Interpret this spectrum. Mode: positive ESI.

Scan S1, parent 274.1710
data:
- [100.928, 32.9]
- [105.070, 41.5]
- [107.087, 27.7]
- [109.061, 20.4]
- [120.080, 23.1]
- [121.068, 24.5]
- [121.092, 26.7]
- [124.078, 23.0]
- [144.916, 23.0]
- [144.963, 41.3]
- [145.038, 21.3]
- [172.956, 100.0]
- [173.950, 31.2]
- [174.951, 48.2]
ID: No confident formula. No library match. Retention time: 1157 s.

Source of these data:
Listed for the study as a whole: rat, mouse
Acquired on: 6530 QTOF/MS
Preparation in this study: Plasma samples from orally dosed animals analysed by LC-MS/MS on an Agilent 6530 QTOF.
Material: plasma
Time: 4 h
Data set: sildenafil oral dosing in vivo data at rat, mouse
